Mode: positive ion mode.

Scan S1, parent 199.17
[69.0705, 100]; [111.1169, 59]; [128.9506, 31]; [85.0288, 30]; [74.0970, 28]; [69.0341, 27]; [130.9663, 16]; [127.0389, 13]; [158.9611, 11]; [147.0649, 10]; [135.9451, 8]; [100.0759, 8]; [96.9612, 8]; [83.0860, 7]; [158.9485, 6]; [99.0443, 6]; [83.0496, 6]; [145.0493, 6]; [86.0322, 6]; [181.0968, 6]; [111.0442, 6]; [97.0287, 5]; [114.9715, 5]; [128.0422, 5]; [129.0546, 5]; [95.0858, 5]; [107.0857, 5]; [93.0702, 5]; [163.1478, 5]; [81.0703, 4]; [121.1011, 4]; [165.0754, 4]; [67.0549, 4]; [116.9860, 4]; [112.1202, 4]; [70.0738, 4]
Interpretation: Fragments with one fitting formula: 111.1169 C8H15+, 99.0443 C5H7O2+, 95.0858 C7H11+. tR 5.7 min.

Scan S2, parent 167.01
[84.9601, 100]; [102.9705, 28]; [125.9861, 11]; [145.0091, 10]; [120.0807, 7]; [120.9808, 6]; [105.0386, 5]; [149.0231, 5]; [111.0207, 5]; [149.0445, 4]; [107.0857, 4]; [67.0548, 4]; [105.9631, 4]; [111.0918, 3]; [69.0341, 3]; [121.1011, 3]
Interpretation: Likely calcium adduct ion: CaC3H8N2O2Na+. Estimated probability 0.86. tR 5.7 min.

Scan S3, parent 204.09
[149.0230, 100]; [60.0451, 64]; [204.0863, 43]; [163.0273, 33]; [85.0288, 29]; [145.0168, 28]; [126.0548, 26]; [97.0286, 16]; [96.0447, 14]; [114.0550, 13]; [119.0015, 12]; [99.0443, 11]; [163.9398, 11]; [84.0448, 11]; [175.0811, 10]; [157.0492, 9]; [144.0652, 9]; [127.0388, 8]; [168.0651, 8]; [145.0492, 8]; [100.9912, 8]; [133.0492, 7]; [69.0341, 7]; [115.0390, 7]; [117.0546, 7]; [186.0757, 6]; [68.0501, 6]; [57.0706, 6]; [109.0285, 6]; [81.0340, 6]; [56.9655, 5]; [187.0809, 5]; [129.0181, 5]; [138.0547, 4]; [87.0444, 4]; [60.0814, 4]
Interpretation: Fragments with one fitting formula: 96.0447 C5H6NO+, 84.0448 C4H6NO+. tR 5.7 min.

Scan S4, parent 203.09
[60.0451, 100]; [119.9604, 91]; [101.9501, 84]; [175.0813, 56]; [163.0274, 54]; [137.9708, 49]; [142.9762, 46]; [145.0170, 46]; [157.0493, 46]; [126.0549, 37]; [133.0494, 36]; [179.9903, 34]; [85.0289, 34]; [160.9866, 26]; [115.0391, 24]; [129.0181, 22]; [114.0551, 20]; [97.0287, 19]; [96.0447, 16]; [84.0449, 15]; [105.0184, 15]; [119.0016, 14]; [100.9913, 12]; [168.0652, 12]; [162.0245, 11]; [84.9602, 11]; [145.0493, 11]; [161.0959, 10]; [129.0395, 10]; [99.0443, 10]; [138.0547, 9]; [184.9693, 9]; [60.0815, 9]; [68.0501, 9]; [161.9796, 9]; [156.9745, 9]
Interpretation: Fragments with one fitting formula: 157.0493 C7H9O4+, 145.0493 C6H9O4+, 138.0547 C7H8NO2+, 133.0494 C5H9O4+, 129.0181 C5H5O4+, 126.0549 C6H8NO2+, 115.0391 C5H7O3+, 105.0184 C3H5O4+, 99.0443 C5H7O2+, 97.0287 C5H5O2+, 96.0447 C5H6NO+. tR 5.7 min.

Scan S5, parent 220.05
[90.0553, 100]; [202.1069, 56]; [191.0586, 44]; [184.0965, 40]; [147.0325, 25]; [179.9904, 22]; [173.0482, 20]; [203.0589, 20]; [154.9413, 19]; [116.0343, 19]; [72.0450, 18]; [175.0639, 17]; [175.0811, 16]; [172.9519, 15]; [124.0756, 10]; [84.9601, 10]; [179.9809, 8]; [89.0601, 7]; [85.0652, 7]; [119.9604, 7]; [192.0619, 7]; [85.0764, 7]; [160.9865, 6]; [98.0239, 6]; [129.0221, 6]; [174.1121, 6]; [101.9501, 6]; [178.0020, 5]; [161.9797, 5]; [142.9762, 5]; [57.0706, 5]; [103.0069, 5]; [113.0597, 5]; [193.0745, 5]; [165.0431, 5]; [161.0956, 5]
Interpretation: Fragments with one fitting formula: 116.0343 C4H6NO3+, 98.0239 C4H4NO2+, 90.0553 C3H8NO2+, 89.0601 C4H9O2+, 85.0764 C4H9N2+. tR 5.7 min.

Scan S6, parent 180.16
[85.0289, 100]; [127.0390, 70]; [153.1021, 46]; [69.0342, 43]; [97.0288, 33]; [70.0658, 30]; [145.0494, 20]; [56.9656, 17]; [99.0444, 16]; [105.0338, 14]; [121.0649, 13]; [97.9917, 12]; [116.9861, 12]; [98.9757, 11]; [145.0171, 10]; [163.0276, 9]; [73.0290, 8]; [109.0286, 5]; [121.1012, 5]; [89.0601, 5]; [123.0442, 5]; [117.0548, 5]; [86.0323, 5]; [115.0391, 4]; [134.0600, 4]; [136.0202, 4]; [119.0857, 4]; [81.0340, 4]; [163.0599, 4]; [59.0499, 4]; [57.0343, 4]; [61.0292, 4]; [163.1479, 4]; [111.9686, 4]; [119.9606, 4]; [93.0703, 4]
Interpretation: No annotation. tR 5.8 min.

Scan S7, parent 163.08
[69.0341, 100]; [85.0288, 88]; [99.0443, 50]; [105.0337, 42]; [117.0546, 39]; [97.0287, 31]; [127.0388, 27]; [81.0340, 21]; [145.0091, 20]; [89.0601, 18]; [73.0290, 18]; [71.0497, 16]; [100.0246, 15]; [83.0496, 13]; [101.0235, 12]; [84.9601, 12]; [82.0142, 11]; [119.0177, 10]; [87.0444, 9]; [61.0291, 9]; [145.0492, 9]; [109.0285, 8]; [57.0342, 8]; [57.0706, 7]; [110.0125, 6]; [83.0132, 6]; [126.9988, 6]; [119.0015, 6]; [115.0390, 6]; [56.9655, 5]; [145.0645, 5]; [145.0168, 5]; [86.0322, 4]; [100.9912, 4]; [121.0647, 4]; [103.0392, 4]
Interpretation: Fragments with one fitting formula: 89.0601 C4H9O2+, 87.0444 C4H7O2+. Often a marker: 89.0601 (polyethylene glycol unit); isomers are possible. tR 5.8 min.

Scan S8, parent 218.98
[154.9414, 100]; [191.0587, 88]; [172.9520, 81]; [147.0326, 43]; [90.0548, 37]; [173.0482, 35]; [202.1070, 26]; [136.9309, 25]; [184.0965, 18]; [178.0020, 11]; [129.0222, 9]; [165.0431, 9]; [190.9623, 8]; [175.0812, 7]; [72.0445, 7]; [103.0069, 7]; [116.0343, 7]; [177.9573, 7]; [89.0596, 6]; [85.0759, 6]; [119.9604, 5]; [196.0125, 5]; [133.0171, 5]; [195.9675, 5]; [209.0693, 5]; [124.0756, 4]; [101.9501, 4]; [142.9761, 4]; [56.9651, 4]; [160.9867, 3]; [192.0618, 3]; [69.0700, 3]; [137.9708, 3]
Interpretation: No annotation. tR 5.8 min.

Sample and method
Organism or sample type: Aspergillus wentii
MS platform: Q Exactive
Data set: FAC-MS A terreus
